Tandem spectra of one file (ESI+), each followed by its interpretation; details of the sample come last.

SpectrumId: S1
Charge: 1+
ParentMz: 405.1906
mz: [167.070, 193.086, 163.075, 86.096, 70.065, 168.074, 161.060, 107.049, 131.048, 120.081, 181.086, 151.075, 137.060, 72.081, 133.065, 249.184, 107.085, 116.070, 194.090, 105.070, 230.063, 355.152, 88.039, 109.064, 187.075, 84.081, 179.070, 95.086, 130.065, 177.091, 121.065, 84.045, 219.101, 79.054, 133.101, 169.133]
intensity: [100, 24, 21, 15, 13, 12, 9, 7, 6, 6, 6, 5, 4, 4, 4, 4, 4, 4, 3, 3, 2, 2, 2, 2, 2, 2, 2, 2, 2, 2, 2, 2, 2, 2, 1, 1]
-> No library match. No confident formula. Low-mass fragments fit 120.081 C8H10N+, 86.096 C5H12N+, 70.065 C4H8N+. Retention time: 2.7 min.

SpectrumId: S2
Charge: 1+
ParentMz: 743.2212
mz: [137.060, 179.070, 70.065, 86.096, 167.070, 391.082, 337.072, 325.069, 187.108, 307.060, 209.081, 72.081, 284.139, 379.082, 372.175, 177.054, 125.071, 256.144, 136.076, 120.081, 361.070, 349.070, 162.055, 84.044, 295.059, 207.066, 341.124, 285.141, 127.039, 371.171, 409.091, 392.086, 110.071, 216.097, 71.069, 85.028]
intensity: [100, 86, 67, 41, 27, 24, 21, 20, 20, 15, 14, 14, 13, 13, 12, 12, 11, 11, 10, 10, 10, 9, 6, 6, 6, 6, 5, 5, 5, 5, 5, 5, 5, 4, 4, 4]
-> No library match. No confident formula. Low-mass fragments fit 120.081 C8H10N+, 86.096 C5H12N+, 84.044 C4H6NO+, 72.081 C4H10N+, 70.065 C4H8N+. Retention time: 2.7 min.

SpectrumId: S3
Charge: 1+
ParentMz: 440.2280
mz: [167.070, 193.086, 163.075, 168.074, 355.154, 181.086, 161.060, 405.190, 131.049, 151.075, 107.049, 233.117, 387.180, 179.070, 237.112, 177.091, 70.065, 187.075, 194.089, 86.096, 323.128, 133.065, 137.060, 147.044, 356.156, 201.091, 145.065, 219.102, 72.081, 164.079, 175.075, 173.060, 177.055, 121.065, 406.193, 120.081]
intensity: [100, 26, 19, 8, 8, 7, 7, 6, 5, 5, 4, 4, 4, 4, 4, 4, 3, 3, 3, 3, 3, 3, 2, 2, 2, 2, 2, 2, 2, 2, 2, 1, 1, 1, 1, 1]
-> Tentatively 5,5'-Dimethoxysecoisolariciresinol, COc1cc(CC(CO)C(CO)Cc2cc(OC)c(O)c(OC)c2)cc(OC)c1O (C22H30O8, [M+NH4]+). Class: Dibenzylbutane lignans. Confidence 0.54. Retention time: 2.7 min.
Peak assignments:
- 405.190 = C22H29O7+ (loss of H2O + NH3)
- 387.180 = C22H27O6+ (loss of 2 H2O + NH3)
- 355.154 = C21H23O5+ (loss of CH11NO3)
- 233.117 = C14H17O3+
- 193.086 = C11H13O3+
- 181.086 = C10H13O3+
- 179.070 = C10H11O3+
- 167.070 = C9H11O3+
- 163.075 = C10H11O2+
- 161.060 = C10H9O2+
- 151.075 = C9H11O2+
- 131.049 = C9H7O+
- 107.049 = C7H7O+
Structure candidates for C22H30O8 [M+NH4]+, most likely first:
- 5,5'-Dimethoxysecoisolariciresinol, COc1cc(CC(CO)C(CO)Cc2cc(OC)c(O)c(OC)c2)cc(OC)c1O, p=54%
- something else, p=46%

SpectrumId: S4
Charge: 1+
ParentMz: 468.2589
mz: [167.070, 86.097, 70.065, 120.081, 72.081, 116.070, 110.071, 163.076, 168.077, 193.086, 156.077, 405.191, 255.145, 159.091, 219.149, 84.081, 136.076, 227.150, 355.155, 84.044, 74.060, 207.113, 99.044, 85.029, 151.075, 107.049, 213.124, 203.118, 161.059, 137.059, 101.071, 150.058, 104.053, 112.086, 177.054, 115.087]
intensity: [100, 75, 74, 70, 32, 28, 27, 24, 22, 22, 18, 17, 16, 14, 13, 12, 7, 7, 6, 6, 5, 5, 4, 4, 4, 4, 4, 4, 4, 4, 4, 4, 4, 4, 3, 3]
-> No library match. No confident formula. Low-mass fragments fit 159.091 C10H11N2+, 120.081 C8H10N+, 116.070 C5H10NO2+, 86.097 C5H12N+, 84.081 C5H10N+, 84.044 C4H6NO+, 74.060 C3H8NO+, 72.081 C4H10N+, 70.065 C4H8N+. Retention time: 2.7 min.

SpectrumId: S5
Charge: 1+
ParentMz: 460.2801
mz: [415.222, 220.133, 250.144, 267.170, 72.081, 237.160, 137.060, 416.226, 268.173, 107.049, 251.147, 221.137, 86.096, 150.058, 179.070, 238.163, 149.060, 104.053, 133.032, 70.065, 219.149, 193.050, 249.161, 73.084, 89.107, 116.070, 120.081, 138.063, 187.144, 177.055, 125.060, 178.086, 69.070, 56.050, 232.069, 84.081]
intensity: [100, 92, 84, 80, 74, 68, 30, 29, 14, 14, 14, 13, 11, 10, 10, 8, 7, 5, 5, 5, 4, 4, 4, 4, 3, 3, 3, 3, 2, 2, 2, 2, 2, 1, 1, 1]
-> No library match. No confident formula. Losses from the precursor: C2H7N to 415.222. Low-mass fragments fit 86.096 C5H12N+, 72.081 C4H10N+, 70.065 C4H8N+. Retention time: 2.8 min.

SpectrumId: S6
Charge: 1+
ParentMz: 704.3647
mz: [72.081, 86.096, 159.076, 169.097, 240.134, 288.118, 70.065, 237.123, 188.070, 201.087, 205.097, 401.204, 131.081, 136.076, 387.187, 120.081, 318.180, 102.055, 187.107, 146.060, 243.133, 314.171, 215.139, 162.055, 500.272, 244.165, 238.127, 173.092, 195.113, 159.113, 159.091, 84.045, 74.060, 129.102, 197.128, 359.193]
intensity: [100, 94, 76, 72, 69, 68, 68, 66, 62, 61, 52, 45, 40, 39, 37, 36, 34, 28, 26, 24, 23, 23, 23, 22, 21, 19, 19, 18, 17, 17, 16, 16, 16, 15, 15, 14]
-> Likely formula C33H49N7O10 ([M+H]+, ion C33H50N7O10+). Confidence 0.79. Retention time: 2.8 min.
Peak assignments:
- 401.204 = C17H29N4O7+
- 318.180 = C17H24N3O3+
- 288.118 = C11H18N3O6+
- 244.165 = C11H22N3O3+
- 243.133 = C11H19N2O4+
- 240.134 = C11H18N3O3+
- 237.123 = C12H17N2O3+
- 215.139 = C10H19N2O3+
- 205.097 = C11H13N2O2+
- 201.087 = C8H13N2O4+
- 197.128 = C10H17N2O2+
- 195.113 = C10H15N2O2+
- 188.070 = C11H10NO2+
- 187.107 = C8H15N2O3+
- 173.092 = C7H13N2O3+
- 169.097 = C8H13N2O2+
- 162.055 = C9H8NO2+
- 159.113 = C7H15N2O2+
- 159.091 = C10H11N2+
- 159.076 = C6H11N2O3+
- 146.060 = C9H8NO+
- 136.076 = C8H10NO+
- 131.081 = C5H11N2O2+
- 129.102 = C6H13N2O+
- 120.081 = C8H10N+
- 102.055 = C4H8NO2+
- 86.096 = C5H12N+
- 84.045 = C4H6NO+
- 74.060 = C3H8NO+
- 72.081 = C4H10N+
- 70.065 = C4H8N+

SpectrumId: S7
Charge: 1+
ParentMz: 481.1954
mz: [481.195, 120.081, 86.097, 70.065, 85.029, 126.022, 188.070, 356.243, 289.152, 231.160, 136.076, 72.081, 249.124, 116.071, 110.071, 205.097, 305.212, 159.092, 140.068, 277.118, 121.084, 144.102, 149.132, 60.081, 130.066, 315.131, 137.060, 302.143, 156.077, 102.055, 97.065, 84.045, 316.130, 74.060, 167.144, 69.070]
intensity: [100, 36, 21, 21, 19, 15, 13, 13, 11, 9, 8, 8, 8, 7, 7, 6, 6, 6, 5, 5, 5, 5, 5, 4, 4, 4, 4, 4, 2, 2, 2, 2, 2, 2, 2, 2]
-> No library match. No confident formula. Low-mass fragments fit 167.144 C11H19O+, 149.132 C11H17+, 130.066 C9H8N+, 120.081 C8H10N+, 116.071 C5H10NO2+, 102.055 C4H8NO2+, 86.097 C5H12N+, 85.029 C4H5O2+, 84.045 C4H6NO+, 74.060 C3H8NO+, 72.081 C4H10N+, 70.065 C4H8N+, 69.070 C5H9+, 60.081 C3H10N+. Retention time: 2.8 min.

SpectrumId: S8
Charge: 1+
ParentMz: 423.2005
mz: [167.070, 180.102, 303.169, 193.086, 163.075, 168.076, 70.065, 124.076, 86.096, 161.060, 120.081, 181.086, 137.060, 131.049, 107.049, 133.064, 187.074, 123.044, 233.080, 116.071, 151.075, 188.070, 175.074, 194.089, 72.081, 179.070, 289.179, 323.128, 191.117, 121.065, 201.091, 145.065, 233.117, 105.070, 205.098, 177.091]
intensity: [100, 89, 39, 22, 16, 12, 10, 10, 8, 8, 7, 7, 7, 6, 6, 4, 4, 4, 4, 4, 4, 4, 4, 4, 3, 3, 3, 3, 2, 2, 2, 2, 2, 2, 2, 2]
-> The ion is C22H31O8+. A better scan would help confirm this. Some main peaks are unassigned, so the spectrum may be mixed. Retention time: 2.7 min.

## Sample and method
Organism: Mus musculus
Mass spectrometer: Q Exactive
Preparation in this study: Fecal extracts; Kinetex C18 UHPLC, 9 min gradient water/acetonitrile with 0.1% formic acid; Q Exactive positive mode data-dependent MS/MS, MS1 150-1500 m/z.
Material: feces
Strain: C57BL/6N
Method: C18 UHPLC, Q Exactive, positive mode
Project: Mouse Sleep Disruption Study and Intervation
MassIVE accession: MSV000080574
